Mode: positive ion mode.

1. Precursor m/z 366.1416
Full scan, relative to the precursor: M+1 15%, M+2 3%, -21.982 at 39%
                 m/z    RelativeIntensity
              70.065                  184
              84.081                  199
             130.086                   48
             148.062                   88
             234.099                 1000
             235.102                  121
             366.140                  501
Mass differences fit C5H8O4 to 234.099. By mass alone: 148.062 C6H6N5+, 84.081 C5H10N+, 70.065 C4H8N+. Commonly read as 84.081 (lysine or pipecolate immonium), 70.065 (proline immonium), though other structures fit. Formula: undetermined. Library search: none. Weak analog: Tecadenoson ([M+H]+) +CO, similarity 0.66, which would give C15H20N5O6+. Eluted at 17.5 min. Collision energy 53.

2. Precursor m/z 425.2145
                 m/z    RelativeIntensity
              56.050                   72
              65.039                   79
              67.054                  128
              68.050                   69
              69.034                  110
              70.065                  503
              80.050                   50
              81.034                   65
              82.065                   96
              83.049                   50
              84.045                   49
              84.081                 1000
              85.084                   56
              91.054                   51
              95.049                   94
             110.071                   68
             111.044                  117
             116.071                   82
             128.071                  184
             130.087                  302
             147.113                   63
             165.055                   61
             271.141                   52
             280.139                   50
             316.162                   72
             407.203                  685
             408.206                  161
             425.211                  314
Mass differences fit H2O to 407.203. Best ion formula, uncertain: C18H29N6O6+. The call may need more than this one scan. Eluted at 17.5 min. Collision energy 53.
Candidates for C18H28N6O6 [M+H]+, with the chance of each: Ser-Arg-Tyr, NC(N)=NCCCC(NC(=O)C(N)CO)C(=O)NC(Cc1ccc(O)cc1)C(=O)O: 22% | none of these: 78%

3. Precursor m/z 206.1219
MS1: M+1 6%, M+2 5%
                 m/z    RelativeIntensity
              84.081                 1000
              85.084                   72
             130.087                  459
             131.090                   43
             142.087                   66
Ion C8H17N2O4+, likely [M+H]+ of C8H16N2O4; structure open. What was isolated is the M+1 isotope of that ion. Eluted at 17.6 min. Collision energy 53.

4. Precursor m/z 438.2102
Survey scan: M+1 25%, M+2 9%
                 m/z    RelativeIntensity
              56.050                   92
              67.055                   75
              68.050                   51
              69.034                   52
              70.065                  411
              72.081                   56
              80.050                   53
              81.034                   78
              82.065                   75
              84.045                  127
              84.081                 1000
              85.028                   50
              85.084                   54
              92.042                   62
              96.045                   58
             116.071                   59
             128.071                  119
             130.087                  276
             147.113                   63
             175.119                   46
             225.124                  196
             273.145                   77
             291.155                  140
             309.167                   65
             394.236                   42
By mass alone: 130.087 C6H12NO2+, 84.081 C5H10N+, 70.065 C4H8N+. Commonly read as 84.081 (lysine or pipecolate immonium), 70.065 (proline immonium), though other structures fit. Ranked ion formulas (unconfirmed): C17H32N3O10+ 0.17. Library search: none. Eluted at 17.6 min. Collision energy 53.

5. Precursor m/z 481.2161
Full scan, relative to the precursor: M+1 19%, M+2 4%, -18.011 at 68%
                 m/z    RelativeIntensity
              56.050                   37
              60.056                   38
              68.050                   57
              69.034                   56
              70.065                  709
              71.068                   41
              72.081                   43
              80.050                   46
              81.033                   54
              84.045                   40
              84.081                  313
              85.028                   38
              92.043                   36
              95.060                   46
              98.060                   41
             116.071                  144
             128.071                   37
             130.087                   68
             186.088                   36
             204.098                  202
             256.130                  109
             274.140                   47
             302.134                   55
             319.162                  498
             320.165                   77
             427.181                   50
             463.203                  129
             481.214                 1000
By mass alone: 116.071 C5H10NO2+, 84.081 C5H10N+, 70.065 C4H8N+. Commonly read as 84.081 (lysine or pipecolate immonium), 70.065 (proline immonium), though other structures fit. Ranked ion formulas (unconfirmed): C19H29N8O7+ 0.15. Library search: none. Eluted at 17.5 min. Collision energy 53.

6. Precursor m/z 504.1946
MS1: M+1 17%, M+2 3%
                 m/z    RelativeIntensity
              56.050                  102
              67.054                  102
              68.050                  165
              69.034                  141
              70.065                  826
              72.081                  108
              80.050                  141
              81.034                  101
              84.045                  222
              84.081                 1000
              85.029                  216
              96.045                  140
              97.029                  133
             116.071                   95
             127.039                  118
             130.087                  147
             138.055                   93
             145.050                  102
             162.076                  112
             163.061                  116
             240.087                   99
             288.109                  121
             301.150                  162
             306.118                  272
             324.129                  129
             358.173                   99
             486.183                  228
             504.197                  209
Mass differences fit H2O to 486.183. By mass alone: 84.081 C5H10N+, 84.045 C4H6NO+, 70.065 C4H8N+. Commonly read as 84.081 (lysine or pipecolate immonium), 84.045 (glutamate or glutamine fragment), 70.065 (proline immonium), though other structures fit. Ranked ion formulas (unconfirmed): C18H34NO15+ 0.64. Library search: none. Eluted at 17.6 min. Collision energy 53.

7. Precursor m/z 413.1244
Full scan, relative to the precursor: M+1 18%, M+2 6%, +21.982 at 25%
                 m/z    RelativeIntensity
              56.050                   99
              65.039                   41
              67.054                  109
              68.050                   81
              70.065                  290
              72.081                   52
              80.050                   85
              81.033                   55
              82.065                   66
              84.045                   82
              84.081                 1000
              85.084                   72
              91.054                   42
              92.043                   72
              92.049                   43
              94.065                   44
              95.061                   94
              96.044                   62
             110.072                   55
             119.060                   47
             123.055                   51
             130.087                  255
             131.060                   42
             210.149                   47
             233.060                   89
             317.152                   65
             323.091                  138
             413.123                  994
By mass alone: 130.087 C6H12NO2+, 84.081 C5H10N+, 70.065 C4H8N+. Commonly read as 84.081 (lysine or pipecolate immonium), 70.065 (proline immonium), though other structures fit. Ranked ion formulas (unconfirmed): C23H17N4O4+ 0.24. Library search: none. Eluted at 17.4 min. Collision energy 53.

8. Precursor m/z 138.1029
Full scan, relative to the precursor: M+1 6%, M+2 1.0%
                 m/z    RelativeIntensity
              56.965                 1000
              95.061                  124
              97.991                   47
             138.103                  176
Best ion formula, uncertain: C7H12N3+. Some main peaks are unassigned, so the spectrum may be mixed. Eluted at 17.6 min. Collision energy 53.

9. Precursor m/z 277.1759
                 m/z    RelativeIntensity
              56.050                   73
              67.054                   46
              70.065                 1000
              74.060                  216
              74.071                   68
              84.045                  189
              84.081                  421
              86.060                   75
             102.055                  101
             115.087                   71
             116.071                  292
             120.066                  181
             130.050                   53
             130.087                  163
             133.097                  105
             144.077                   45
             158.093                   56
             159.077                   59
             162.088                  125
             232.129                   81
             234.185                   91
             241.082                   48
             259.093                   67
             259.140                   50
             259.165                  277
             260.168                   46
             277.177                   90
Best ion formula, uncertain: C12H25N2O5+. The spectrum may be mixed. Eluted at 17.5 min. Collision energy 53.

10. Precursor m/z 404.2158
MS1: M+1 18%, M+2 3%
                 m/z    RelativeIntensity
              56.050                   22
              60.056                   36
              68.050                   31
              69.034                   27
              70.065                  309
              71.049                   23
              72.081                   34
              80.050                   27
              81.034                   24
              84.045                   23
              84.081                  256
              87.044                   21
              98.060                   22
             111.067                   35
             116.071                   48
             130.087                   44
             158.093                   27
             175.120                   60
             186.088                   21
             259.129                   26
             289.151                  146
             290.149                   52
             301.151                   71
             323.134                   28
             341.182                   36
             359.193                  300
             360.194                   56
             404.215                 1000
Mass differences fit CH3NO to 359.193. By mass alone: 116.071 C5H10NO2+, 84.081 C5H10N+, 70.065 C4H8N+. Commonly read as 84.081 (lysine or pipecolate immonium), 70.065 (proline immonium), though other structures fit. Ranked ion formulas (unconfirmed): C16H30N5O7+ 0.22. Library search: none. Eluted at 17.6 min. Collision energy 53.

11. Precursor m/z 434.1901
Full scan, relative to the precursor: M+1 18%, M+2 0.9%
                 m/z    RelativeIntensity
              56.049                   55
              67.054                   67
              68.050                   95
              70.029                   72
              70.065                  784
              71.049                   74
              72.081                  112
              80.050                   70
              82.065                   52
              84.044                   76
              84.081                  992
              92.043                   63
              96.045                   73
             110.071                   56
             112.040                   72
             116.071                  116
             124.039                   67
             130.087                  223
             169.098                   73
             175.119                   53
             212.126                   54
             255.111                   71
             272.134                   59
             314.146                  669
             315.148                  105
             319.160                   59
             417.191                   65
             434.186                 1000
By mass alone: 130.087 C6H12NO2+, 84.081 C5H10N+, 70.065 C4H8N+. Commonly read as 84.081 (lysine or pipecolate immonium), 70.065 (proline immonium), though other structures fit. Ranked ion formulas (unconfirmed): C25H28N3O2S+ 0.40; C19H29N3NaO7+ 0.21. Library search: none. Eluted at 17.6 min. Collision energy 53.

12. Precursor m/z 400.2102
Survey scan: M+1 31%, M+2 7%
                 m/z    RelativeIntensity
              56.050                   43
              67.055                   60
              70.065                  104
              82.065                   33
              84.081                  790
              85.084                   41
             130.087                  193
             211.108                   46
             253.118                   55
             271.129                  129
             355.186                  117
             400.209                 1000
By mass alone: 130.087 C6H12NO2+, 84.081 C5H10N+, 70.065 C4H8N+. Commonly read as 84.081 (lysine or pipecolate immonium), though other structures fit. Formula: undetermined. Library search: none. Eluted at 17.4 min. Collision energy 53.

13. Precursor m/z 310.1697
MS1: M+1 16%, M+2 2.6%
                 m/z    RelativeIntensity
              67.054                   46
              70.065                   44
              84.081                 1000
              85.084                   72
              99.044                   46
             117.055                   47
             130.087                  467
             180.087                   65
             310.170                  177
Ion C12H25N2O7+, likely [M+H]+ of C12H24N2O7; structure open. What was isolated is the M+1 isotope of that ion. Eluted at 17.5 min. Collision energy 53.

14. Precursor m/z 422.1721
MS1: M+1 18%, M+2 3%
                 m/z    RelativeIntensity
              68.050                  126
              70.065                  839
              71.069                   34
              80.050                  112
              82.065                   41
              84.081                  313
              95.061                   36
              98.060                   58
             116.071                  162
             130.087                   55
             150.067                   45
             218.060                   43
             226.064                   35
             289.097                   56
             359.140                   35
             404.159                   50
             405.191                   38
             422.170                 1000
By mass alone: 116.071 C5H10NO2+, 84.081 C5H10N+, 70.065 C4H8N+. Commonly read as 84.081 (lysine or pipecolate immonium), 70.065 (proline immonium), though other structures fit. Ranked ion formulas (unconfirmed): C23H24N3O5+ 0.83. If right, neutral C23H23N3O5, [M+H]+. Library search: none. Eluted at 17.6 min. Collision energy 53.

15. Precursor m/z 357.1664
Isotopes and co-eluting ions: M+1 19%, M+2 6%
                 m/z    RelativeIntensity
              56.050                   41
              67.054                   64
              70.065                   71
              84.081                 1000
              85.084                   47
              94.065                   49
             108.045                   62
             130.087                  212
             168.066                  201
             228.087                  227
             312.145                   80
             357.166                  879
By mass alone: 168.066 C8H10NO3+, 130.087 C6H12NO2+, 84.081 C5H10N+. Commonly read as 84.081 (lysine or pipecolate immonium), though other structures fit. Ranked ion formulas (unconfirmed): C16H25N2O7+ 0.72. If right, neutral C16H24N2O7, [M+H]+. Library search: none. Eluted at 17.6 min. Collision energy 53.

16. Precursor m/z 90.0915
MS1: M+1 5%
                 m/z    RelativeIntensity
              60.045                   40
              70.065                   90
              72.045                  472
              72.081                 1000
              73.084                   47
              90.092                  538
Mass differences fit H2O to 72.081. Tentatively Dimethylethanolamine, CN(C)CCO or a related isomer (C4H11NO, [M+H]+). Likely class: Organonitrogen compounds. Eluted at 17.6 min. Collision energy 53.
Candidates for C4H11NO [M+H]+, with the chance of each: Dimethylethanolamine, CN(C)CCO: 43% | none of these: 57%

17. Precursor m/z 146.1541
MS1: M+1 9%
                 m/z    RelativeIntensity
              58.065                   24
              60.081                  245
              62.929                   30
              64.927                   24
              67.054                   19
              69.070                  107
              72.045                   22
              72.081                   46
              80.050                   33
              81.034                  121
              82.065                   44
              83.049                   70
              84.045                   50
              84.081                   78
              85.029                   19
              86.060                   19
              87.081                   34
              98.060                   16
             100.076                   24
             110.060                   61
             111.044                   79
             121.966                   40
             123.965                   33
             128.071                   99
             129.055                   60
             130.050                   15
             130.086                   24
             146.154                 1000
Mass differences fit C3H9N to 87.081. Ion C8H20NO+, likely [M]+ of C8H20NO; structure open. Eluted at 17.5 min. Collision energy 53.

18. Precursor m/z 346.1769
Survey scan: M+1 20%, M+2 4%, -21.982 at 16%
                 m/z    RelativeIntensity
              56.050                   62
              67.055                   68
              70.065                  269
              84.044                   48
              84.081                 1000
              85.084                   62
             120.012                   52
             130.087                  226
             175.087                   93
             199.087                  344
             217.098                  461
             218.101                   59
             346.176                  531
By mass alone: 130.087 C6H12NO2+, 84.081 C5H10N+, 70.065 C4H8N+. Commonly read as 84.081 (lysine or pipecolate immonium), 70.065 (proline immonium), though other structures fit. Ranked ion formulas (unconfirmed): C18H24N3O4+ 0.83. If right, neutral C18H23N3O4, [M+H]+. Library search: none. Eluted at 17.6 min. Collision energy 53.

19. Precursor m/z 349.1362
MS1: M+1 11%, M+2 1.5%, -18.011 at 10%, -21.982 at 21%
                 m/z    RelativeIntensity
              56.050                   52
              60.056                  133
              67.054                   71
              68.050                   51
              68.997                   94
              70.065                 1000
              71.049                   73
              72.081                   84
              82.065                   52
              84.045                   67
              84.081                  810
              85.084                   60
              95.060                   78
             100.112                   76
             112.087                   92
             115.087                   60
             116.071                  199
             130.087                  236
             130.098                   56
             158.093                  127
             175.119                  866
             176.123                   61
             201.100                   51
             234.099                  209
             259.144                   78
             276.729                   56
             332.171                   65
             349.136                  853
By mass alone: 130.087 C6H12NO2+, 84.081 C5H10N+, 70.065 C4H8N+. Commonly read as 84.081 (lysine or pipecolate immonium), 70.065 (proline immonium), though other structures fit. Ranked ion formulas (unconfirmed): C12H21N4O8+ 0.87. If right, neutral C12H20N4O8, [M+H]+. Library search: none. Eluted at 17.6 min. Collision energy 53.

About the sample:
Organism listed for the study: Mus musculus
Acquired on: Thermo Q Exactive Orbitrap
Sample: material: Feces; chromatography: HILIC; Merck SeQuant ZIC-pHILIC (150 x 2.1mm,5um)
Dataset: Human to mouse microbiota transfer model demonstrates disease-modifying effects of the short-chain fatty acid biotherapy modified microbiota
